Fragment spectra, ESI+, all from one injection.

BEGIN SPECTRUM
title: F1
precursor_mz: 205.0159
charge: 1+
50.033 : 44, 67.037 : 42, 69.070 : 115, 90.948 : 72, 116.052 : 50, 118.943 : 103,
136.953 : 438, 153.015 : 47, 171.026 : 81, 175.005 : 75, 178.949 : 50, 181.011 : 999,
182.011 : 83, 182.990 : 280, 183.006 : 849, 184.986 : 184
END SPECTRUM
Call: Reads as iron adduct ion (FeC6H13O4+). Estimated probability 0.93. Retention time: 27 s.

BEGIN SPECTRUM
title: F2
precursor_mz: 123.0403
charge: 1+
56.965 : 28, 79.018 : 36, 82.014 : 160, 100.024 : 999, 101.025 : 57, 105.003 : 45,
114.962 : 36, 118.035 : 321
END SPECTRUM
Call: Reads as magnesium adduct ion (MgC4H7N2O+). Estimated probability 0.89. Retention time: 15 s.

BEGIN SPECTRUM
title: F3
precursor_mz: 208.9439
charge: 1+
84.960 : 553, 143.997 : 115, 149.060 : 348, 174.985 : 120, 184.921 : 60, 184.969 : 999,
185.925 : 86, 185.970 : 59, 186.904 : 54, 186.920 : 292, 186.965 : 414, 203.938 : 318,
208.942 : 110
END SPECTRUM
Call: Likely inorganic or metal-containing ion. Estimated probability 0.80. Retention time: 22 s.

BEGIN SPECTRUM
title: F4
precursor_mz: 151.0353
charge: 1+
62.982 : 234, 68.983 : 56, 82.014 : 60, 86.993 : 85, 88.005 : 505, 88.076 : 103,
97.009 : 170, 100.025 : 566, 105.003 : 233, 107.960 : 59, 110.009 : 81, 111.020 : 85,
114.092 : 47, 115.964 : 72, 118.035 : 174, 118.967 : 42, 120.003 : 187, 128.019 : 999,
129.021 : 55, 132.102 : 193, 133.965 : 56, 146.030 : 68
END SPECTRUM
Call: Reads as magnesium adduct ion (MgC5H7N2O2+). This scan alone may not settle the call. Estimated probability 0.77. Retention time: 14 s.

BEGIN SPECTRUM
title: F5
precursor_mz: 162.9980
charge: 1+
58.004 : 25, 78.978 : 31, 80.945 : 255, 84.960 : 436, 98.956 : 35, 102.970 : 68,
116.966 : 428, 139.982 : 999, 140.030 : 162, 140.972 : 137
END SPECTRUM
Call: Likely inorganic or metal-containing ion. Estimated probability 0.80. Retention time: 11 s.

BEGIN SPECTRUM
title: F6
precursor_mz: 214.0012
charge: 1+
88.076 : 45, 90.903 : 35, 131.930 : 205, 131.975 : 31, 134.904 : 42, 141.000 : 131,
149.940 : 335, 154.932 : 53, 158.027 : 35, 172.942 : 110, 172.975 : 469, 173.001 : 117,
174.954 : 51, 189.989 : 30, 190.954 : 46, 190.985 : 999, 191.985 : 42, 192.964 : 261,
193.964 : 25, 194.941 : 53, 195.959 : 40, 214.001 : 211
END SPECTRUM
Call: Likely inorganic or metal-containing ion. Estimated probability 0.80. Retention time: 25 s.

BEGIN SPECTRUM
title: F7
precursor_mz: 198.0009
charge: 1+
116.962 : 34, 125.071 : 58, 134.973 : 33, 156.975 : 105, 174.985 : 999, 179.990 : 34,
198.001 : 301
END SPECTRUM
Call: Likely inorganic or metal-containing ion. Estimated probability 0.80. Retention time: 19 s.

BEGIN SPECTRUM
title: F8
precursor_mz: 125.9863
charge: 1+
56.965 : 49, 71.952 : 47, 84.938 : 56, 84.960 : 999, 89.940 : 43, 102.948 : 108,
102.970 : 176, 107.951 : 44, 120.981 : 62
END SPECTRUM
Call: Likely inorganic or metal-containing ion. Estimated probability 0.80. Retention time: 35 s.

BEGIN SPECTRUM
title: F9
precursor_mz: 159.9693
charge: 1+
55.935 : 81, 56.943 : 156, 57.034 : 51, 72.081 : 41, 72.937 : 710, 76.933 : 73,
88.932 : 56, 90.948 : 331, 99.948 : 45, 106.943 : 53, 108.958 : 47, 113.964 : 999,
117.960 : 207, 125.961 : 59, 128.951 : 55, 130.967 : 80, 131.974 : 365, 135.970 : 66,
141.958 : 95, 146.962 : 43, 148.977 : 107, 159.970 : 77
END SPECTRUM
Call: Likely inorganic or metal-containing ion. Estimated probability 0.80. Retention time: 7 s.

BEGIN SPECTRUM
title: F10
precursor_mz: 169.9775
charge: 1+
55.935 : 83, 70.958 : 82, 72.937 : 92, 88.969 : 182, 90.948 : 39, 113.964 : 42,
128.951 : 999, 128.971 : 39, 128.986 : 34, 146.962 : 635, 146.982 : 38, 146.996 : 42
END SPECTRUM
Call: Likely inorganic or metal-containing ion. Estimated probability 0.80. Retention time: 20 s.

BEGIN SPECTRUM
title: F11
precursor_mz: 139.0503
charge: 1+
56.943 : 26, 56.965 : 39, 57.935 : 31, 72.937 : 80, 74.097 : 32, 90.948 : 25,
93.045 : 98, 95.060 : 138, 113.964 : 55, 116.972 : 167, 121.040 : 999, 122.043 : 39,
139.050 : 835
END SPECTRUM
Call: Tentatively Urocanic acid, O=C(O)C=Cc1cnc[nH]1 (C6H6N2O2, [M+H]+). This scan alone may not settle the call. Estimated probability 0.64. Retention time: 19 s.
Structure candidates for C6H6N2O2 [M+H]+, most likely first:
- Urocanic acid, O=C(O)C=Cc1cnc[nH]1 0.64
- 2-(1H-pyrimidin-6-ylidene)acetic acid, O=C(O)C=C1C=CN=CN1 0.08
- not listed 0.28
Fragment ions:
- 93.045 C5H5N2+ loss of CH2O2
- 95.060 C5H7N2+ loss of CO2
- 121.040 C6H5N2O+ loss of H2O
- 139.050 C6H7N2O2+ (precursor)

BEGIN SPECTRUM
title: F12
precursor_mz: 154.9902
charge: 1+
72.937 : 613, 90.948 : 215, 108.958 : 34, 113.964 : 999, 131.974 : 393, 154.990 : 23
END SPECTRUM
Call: Likely inorganic or metal-containing ion. Estimated probability 0.80. Retention time: 35 s.

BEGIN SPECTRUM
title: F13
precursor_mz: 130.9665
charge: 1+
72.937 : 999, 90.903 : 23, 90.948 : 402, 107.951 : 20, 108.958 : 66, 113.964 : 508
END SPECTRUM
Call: Likely inorganic or metal-containing ion. Estimated probability 0.80. Retention time: 32 s.

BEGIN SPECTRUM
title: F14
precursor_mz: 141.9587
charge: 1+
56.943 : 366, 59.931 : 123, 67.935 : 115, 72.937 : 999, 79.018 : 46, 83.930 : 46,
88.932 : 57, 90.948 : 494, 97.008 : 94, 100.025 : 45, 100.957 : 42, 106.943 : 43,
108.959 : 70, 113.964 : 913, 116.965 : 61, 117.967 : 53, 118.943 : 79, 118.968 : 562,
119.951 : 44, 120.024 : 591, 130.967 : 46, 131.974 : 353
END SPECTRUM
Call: Likely inorganic or metal-containing ion. Estimated probability 0.80. Retention time: 13 s.

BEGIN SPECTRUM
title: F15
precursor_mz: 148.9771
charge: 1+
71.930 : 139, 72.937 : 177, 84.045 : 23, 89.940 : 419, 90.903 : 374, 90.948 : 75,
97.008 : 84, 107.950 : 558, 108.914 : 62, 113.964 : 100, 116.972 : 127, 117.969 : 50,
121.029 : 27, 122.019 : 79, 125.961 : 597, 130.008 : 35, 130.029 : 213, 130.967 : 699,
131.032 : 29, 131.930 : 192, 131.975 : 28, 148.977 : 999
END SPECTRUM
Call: Likely inorganic or metal-containing ion. Estimated probability 0.80. Retention time: 19 s.

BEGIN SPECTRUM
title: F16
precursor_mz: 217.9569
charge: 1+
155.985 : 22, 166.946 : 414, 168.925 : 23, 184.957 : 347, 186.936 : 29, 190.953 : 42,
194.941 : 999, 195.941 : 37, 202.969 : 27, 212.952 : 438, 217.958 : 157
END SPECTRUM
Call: Likely inorganic or metal-containing ion. Estimated probability 0.80. Retention time: 24 s.

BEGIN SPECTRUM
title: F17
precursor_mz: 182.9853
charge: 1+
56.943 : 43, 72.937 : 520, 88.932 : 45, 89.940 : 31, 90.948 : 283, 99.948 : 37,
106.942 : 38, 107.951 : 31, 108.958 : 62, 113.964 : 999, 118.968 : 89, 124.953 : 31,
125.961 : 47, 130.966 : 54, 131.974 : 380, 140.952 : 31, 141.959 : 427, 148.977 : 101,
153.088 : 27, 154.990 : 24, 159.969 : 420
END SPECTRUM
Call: Likely inorganic or metal-containing ion. Estimated probability 0.80. Retention time: 33 s.

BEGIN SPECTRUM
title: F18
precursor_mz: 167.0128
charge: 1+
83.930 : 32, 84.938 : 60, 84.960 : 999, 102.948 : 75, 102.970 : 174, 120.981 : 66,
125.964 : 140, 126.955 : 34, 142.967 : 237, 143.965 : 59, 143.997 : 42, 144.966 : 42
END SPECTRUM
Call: Likely inorganic or metal-containing ion. Estimated probability 0.80. Retention time: 7 s.

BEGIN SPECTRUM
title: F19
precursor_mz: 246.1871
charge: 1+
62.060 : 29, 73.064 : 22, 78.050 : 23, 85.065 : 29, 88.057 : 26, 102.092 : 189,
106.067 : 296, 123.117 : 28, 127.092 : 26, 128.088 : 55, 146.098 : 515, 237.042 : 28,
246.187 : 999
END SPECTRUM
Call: Formula: undetermined. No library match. Retention time: 21 s.

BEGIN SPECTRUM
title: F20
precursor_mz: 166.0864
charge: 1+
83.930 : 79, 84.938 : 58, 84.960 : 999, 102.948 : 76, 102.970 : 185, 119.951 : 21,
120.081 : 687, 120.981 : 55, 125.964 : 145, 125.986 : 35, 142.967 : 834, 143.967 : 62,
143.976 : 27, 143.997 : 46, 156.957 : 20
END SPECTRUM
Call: Ion formula C9H12NO2+; adduct and structure open. Some main peaks are unassigned, so the spectrum may be mixed. Retention time: 31 s.

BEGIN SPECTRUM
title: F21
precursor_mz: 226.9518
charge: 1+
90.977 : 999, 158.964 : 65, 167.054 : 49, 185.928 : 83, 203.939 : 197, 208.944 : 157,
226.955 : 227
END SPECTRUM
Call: Reads as salt cluster ion (C3HO4F3Na3+). Estimated probability 0.97. Retention time: 19 s.

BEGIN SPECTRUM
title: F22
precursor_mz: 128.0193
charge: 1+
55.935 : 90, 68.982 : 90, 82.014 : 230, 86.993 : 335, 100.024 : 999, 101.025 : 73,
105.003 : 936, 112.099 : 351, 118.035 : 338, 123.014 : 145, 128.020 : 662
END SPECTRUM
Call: Reads as magnesium adduct ion (MgC3H6NO3+). Estimated probability 0.73. Retention time: 15 s.

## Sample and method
Instrument: Q Exactive
Run type: standard
Material: Sigma chemical standard mixture
Method: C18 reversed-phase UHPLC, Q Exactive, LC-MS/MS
Dataset: ONR - Primary - Standards
MassIVE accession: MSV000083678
